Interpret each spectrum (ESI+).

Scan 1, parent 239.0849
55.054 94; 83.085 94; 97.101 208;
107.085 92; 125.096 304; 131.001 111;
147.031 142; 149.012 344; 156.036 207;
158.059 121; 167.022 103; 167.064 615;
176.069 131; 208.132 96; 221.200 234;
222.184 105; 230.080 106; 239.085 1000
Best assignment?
Low-mass fragments fit 125.096 C8H13O+, 107.085 C8H11+, 97.101 C7H13+, 83.085 C6H11+, 55.054 C4H7+. Retention time: 342 s.

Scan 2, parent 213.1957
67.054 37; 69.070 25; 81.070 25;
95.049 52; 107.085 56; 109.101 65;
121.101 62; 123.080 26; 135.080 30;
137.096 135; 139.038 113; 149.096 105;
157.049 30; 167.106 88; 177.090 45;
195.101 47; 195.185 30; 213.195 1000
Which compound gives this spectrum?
Precursor loses H2O to 195.185. Low-mass fragments fit 109.101 C8H13+, 81.070 C6H9+, 69.070 C5H9+, 67.054 C5H7+. Retention time: 345 s.

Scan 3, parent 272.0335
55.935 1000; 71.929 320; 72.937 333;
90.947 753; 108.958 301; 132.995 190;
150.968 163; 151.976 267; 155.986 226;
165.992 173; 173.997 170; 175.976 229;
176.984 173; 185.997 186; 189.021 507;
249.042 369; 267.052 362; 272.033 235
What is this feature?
Reads as inorganic or metal-containing ion. Confidence 0.80. Retention time: 348 s.

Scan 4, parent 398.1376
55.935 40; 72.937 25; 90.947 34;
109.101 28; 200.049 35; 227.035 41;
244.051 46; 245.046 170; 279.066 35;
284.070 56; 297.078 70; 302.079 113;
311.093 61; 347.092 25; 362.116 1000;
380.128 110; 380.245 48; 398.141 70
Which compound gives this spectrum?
Ranked ion formulas (unconfirmed): C25H20NO4+ 0.64; C17H24N3O6S+ 0.36. Assuming C25H20NO4+: peaks explained: 380.128 C25H18NO3+, 362.116 C25H16NO2+, 302.079 C19H12NO3+, 284.070 C19H10NO2+. Precursor loses 2 H2O to 362.116. Retention time: 349 s.

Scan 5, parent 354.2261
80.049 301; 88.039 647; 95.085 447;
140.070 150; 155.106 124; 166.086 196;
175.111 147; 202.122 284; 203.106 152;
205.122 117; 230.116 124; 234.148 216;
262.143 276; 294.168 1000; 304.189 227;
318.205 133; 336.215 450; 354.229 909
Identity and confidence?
Probably not a sample metabolite as such: calcium adduct ion, CaC13H36N3O5+. Confidence 0.52. Retention time: 352 s.

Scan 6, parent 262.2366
57.070 25 <C4H9+>; 58.065 37 <C3H8N+>; 70.065 40 <C4H8N+>;
71.085 13; 88.075 111 <C4H10NO+>; 102.091 61 <C5H12NO+>;
132.101 5; 150.111 6; 156.173 7;
174.090 7; 188.069 13; 200.200 510 <C12H26NO+ loss of C2H6O2>;
202.085 12; 230.079 7; 244.133 8;
244.168 17; 244.226 34; 262.236 1000 <C14H32NO3+ (precursor)>
Annotation?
Tentatively 2-[2-(2-hydroxyethoxy)ethyl-octylamino]ethanol, CCCCCCCCN(CCO)CCOCCO (C14H31NO3, [M+H]+). Class: Organonitrogen compounds. Confidence 0.70. Retention time: 353 s.
Structure candidates for C14H31NO3 [M+H]+, most likely first: 0.70 2-[2-(2-hydroxyethoxy)ethyl-octylamino]ethanol, CCCCCCCCN(CCO)CCOCCO | 0.30 not listed

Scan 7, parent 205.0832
81.070 68 <C6H9+>; 95.049 61 <C6H7O+>; 105.070 68 <C8H9+>;
109.028 159 <C6H5O2+ loss of C4H9NaO>; 109.065 62 <C7H9O+ loss of C3H5NaO2>; 117.070 70 <C9H9+ loss of CH5NaO3>;
119.086 78 <C9H11+ loss of CH3NaO3>; 121.064 71 <C8H9O+ loss of C2H5NaO2>; 131.085 104 <C10H11+ loss of H3NaO3>;
135.080 110 <C9H11O+ loss of CH3NaO2>; 145.065 60 <C10H9O+ loss of H5NaO2>; 145.101 194;
159.080 65; 159.116 245; 163.111 144;
177.126 95; 187.111 150; 205.083 1000 <C10H14NaO3+ (precursor)>
What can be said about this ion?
Tentative composition C10H14NaO3+. Confidence 0.82. Retention time: 359 s.

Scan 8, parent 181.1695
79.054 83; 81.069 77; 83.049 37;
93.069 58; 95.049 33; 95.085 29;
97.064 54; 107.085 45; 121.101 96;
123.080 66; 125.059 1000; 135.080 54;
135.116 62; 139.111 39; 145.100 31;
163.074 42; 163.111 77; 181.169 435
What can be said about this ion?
Tentative composition C11H21N2+. Much of the strong signal is not assigned to this ion. Retention time: 361 s.

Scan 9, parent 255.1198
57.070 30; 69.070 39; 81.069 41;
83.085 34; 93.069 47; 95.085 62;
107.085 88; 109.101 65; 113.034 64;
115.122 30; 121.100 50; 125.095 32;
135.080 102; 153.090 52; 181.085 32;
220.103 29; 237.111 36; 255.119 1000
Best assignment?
Ranked ion formulas (unconfirmed): C9H15N6O3+ 0.71. The first would be C9H14N6O3 as [M+H]+. Assuming C9H15N6O3+: peaks explained: 115.122 C6H15N2+, 113.034 C4H5N2O2+, 69.070 C5H9+, 57.070 C4H9+. Retention time: 365 s.

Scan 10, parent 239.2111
71.085 196 <C5H11+>; 95.085 313 <C7H11+>; 97.064 414 <C6H9O+>;
99.080 241 <C6H11O+>; 109.101 174 <C8H13+>; 113.059 313;
119.085 197 <C9H11+>; 123.080 196 <C8H11O+>; 125.059 265;
127.111 205 <C8H15O+>; 137.095 261 <C9H13O+>; 137.107 232 <C8H13N2+>;
155.106 267; 177.126 176; 193.158 1000 <C13H21O+ loss of CH6N2>;
221.152 825; 221.200 928 <C14H25N2+ loss of H2O>; 239.210 878 <C14H27N2O+ (precursor)>
Identity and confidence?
Ion C14H27N2O+, likely [M+H]+ of C14H26N2O; structure open. A better scan would help confirm this. Confidence 0.87. Retention time: 366 s.

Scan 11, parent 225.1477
81.069 117 <C6H9+>; 83.049 144 <C5H7O+>; 85.028 127 <C4H5O2+>;
87.044 103 <C4H7O2+>; 95.049 170 <C6H7O+>; 95.085 249 <C7H11+>;
99.043 91 <C5H7O2+>; 109.064 98 <C7H9O+>; 109.101 155 <C8H13+>;
111.043 118 <C6H7O2+>; 121.101 323 <C9H13+>; 123.080 86 <C8H11O+>;
139.111 1000 <C9H15O+ loss of C4H6O2>; 149.095 93 <C10H13O+ loss of C3H8O2>; 151.075 95 <C9H11O2+ loss of C4H10O>;
167.106 292 <C10H15O2+ loss of C3H6O>; 207.137 107 <C13H19O2+ loss of H2O>; 225.147 105 <C13H21O3+ (precursor)>
Which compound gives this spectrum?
Ion C13H21O3+, likely [M+H]+ of C13H20O3; structure open. Confidence 0.76. Retention time: 377 s.

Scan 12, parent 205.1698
59.049 34; 73.039 15; 85.028 16;
87.044 23; 101.059 23; 105.069 14 <C8H9+>;
107.085 17 <C8H11+ loss of C5H10N2>; 119.085 83 <C9H11+ loss of C4H10N2>; 121.101 14 <C9H13+ loss of C4H8N2>;
135.080 19; 145.101 197 <C11H13+ loss of C2H8N2>; 148.099 26 <C9H12N2+•>;
149.059 18; 159.080 14; 159.116 25 <C12H15+ loss of CH6N2>;
163.111 27; 187.111 28; 205.169 1000 <C13H21N2+ (precursor)>
What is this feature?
Tentative composition C13H21N2+. Confidence 0.62. Retention time: 388 s.

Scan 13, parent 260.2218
69.070 26; 70.065 48 <C4H8N+>; 73.028 36;
86.096 85 <C5H12N+>; 87.044 1000 <C4H7O2+>; 88.075 99 <C4H10NO+>;
100.039 30; 102.091 80 <C5H12NO+>; 115.039 181 <C5H7O3+>;
155.106 41; 168.102 36; 174.185 43 <C10H24NO+ loss of C4H6O2>;
178.122 34; 200.127 55; 200.200 669 <C12H26NO+ loss of C2H4O2>;
218.211 23; 228.122 31; 260.221 1000 <C14H30NO3+ (precursor)>
What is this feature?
Ion C14H30NO3+, likely [M+H]+ of C14H29NO3; structure open. Confidence 0.87. Retention time: 389 s.
Structure candidates for C14H29NO3 [M+H]+, most likely first: 0.15 CCCCCCCCN(CCO)CCOC(C)=O (in silico) | 0.85 not listed

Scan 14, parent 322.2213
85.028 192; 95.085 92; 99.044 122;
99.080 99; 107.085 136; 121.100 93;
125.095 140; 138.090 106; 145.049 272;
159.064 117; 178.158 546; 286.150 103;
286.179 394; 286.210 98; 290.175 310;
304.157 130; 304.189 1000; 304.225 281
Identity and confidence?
Low-mass fragments fit 121.100 C9H13+, 107.085 C8H11+, 99.080 C6H11O+, 99.044 C5H7O2+, 95.085 C7H11+, 85.028 C4H5O2+. Retention time: 395 s.

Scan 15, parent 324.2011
59.049 284 <C3H7O+>; 81.070 64 <C6H9+>; 93.070 46 <C7H9+>;
95.049 61 <C6H7O+>; 95.085 50 <C7H11+>; 101.059 141 <C5H9O2+>;
103.075 1000 <C5H11O2+>; 109.064 70 <C7H9O+>; 129.054 207 <C6H9O3+>;
138.091 47; 161.083 66; 161.117 118 <C8H17O3+>;
187.096 325; 274.183 48; 288.161 40;
288.195 52; 292.195 63; 306.206 141
What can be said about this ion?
Tentative composition C14H30NO7+. This ion alone may not settle the call. Confidence 0.72. Retention time: 405 s.

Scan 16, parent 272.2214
60.044 96; 67.054 97 <C5H7+>; 84.959 80;
95.085 98 <C7H11+>; 107.085 78 <C8H11+>; 109.101 1000 <C8H13+>;
113.059 70 <C6H9O2+>; 121.101 159 <C9H13+>; 127.111 441 <C8H15O+>;
133.101 108 <C10H13+>; 149.132 188 <C11H17+>; 182.190 102 <C12H24N+ loss of C3H6O3>;
191.142 250 <C13H19O+ loss of C2H11NO2>; 209.153 518 <C13H21O2+ loss of C2H9NO>; 210.920 83;
226.179 187 <C13H24NO2+ loss of C2H6O>; 227.164 91 <C13H23O3+ loss of C2H7N>; 254.189 115
Which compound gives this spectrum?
Ion C15H30NO3+, likely [M+NH4]+ of C15H26O3; structure open. Confidence 0.80. Retention time: 416 s.

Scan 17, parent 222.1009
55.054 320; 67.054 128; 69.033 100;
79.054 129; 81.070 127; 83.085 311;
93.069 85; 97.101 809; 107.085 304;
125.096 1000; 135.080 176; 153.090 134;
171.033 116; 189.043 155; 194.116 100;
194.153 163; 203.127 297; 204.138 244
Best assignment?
Low-mass fragments fit 93.069 C7H9+, 83.085 C6H11+, 81.070 C6H9+, 79.054 C6H7+, 69.033 C4H5O+, 67.054 C5H7+, 55.054 C4H7+. Retention time: 441 s.

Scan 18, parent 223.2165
69.070 20; 79.054 17; 93.070 124 <C7H9+>;
95.085 23; 107.085 242 <C8H11+>; 109.101 30 <C8H13+>;
119.085 20; 121.101 28 <C9H13+>; 126.091 25;
135.116 655 <C10H15+ loss of C4H12N2>; 137.096 64; 159.116 19;
163.111 71; 165.090 134; 177.127 60;
181.122 78; 205.122 20; 223.216 1000 <C14H27N2+ (precursor)>
What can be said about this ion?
Ion C14H27N2+, likely [M+H]+ of C14H26N2; structure open. Confidence 0.83. Retention time: 453 s.

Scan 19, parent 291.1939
81.069 255 <C6H9+>; 93.069 274 <C7H9+>; 99.043 306 <C5H7O2+>;
109.064 436 <C7H9O+>; 119.085 281 <C9H11+>; 121.100 230 <C9H13+>;
131.085 241 <C10H11+>; 133.100 295 <C10H13+>; 135.079 239 <C9H11O+>;
145.100 278 <C11H13+>; 147.080 240 <C10H11O+>; 149.095 242 <C10H13O+>;
161.095 325 <C11H13O+>; 163.111 236 <C11H15O+>; 233.152 270 <C15H21O2+ loss of C3H6O>;
245.188 246; 273.183 1000; 291.194 587 <C18H27O3+ (precursor)>
Best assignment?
Ion formula C18H27O3+; adduct and structure open. Confidence 1.00. Retention time: 469 s.

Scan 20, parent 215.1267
59.049 31; 67.054 289 <C5H7+>; 81.069 59 <C6H9+>;
83.085 48 <C6H11+>; 91.054 73 <C7H7+>; 93.069 59 <C7H9+>;
95.085 154 <C7H11+>; 109.101 800 <C8H13+>; 119.085 345 <C9H11+ loss of C2H8O4>;
133.101 36; 137.095 287 <C9H13O+ loss of C2H6O3>; 147.080 72 <C10H11O+ loss of CH8O3>;
155.106 174 <C9H15O2+ loss of C2H4O2>; 159.116 30; 165.090 107 <C10H13O2+ loss of CH6O2>;
173.116 1000 <C9H17O3+ loss of C2H2O>; 183.101 77 <C10H15O3+ loss of CH4O>; 215.124 33
Annotation?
Ion C11H19O4+, likely [M+H]+ of C11H18O4; structure open. Confidence 0.87. Retention time: 470 s.

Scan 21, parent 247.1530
67.054 173 <C5H7+>; 81.069 32; 83.085 34;
93.069 31; 95.085 59 <C7H11+>; 109.101 522 <C8H13+>;
119.085 181 <C9H11+>; 125.095 45 <C8H13O+>; 137.095 171 <C9H13O+>;
147.080 50 <C10H11O+>; 155.106 215 <C9H15O2+ loss of C3H8O3>; 165.090 84 <C10H13O2+ loss of C2H10O3>;
173.116 1000 <C9H17O3+ loss of C3H6O2>; 183.101 193 <C10H15O3+ loss of C2H8O2>; 187.132 62 <C10H19O3+ loss of C2H4O2>;
201.126 74; 215.126 44; 229.121 118
Annotation?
Tentatively dimethyl 2-hydroxydecanedioate, COC(=O)CCCCCCCC(O)C(=O)OC or a related isomer (C12H22O5, [M+H]+). Confidence 0.51. Retention time: 470 s.
Structure candidates for C12H22O5 [M+H]+, most likely first: 0.24 dimethyl 2-hydroxydecanedioate, COC(=O)CCCCCCCC(O)C(=O)OC | 0.76 not listed

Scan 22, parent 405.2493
55.054 25; 67.054 21; 71.085 32;
81.070 20; 83.085 20; 95.085 16;
97.101 28; 99.080 34; 107.085 18;
109.101 24; 125.096 29; 135.116 20;
137.045 1000 <C5H5N4O+>; 251.200 20; 309.123 18;
369.222 15; 387.238 320 <C21H31N4O3+ loss of H2O>; 405.244 121 <C21H33N4O4+ (precursor)>
Best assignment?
Ion C21H33N4O4+, likely [M+H]+ of C21H32N4O4; structure open. Confidence 0.80. Retention time: 479 s.
Structure candidates for C21H32N4O4 [M+H]+, most likely first: 0.07 O=C(O)CCCCCCCCCCCCCCC(=O)n1cnc2c(=O)[nH]cnc21 (in silico) | 0.03 CCCCCCC(C(=O)CCCCCCCC(=O)O)n1cnc2c(=O)[nH]cnc21 (in silico) | 0.90 not listed

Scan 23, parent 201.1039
57.070 172 <C4H9+>; 59.049 166 <C3H7O+>; 63.000 397 <C2H4Cl+>;
69.070 206 <C5H9+>; 71.049 1000 <C4H7O+>; 81.070 424 <C6H9+>;
90.994 548 <C3H4ClO+>; 93.070 356 <C7H9+>; 95.085 316 <C7H11+>;
105.070 221 <C8H9+ loss of C3H9ClO>; 107.085 285 <C8H11+ loss of C3H7ClO>; 119.085 312 <C9H11+ loss of C2H7ClO>;
123.080 196 <C8H11O+ loss of C3H7Cl>; 147.116 184 <C11H15+ loss of H3ClO>; 159.056 497 <C8H12ClO+ loss of C3H6>;
177.956 167; 183.093 250 <C11H16Cl+ loss of H2O>; 201.104 784 <C11H18ClO+ (precursor)>
What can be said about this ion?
Tentative composition C11H18ClO+. Confidence 0.77. Retention time: 481 s.

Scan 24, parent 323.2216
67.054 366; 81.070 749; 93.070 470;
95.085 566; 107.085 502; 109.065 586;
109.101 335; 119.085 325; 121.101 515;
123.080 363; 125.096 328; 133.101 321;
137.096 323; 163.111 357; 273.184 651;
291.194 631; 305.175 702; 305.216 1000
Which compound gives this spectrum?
Low-mass fragments fit 163.111 C11H15O+, 137.096 C9H13O+, 133.101 C10H13+, 125.096 C8H13O+, 123.080 C8H11O+, 121.101 C9H13+, 119.085 C9H11+, 109.101 C8H13+, 109.065 C7H9O+, 107.085 C8H11+, 95.085 C7H11+, 93.070 C7H9+, 81.070 C6H9+, 67.054 C5H7+. Retention time: 486 s.

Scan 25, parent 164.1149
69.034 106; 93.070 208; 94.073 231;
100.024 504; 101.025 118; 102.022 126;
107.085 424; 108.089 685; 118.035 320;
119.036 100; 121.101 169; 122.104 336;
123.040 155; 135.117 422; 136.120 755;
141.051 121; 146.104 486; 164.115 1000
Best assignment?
Ion formula C11H15O+; adduct and structure open. What was isolated is the M+1 isotope of that ion. Retention time: 488 s.

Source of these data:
Source given for the study: environmental samples
This injection: method: laboratory 16; material: algae extract; extract: PPL solid-phase extraction
Study: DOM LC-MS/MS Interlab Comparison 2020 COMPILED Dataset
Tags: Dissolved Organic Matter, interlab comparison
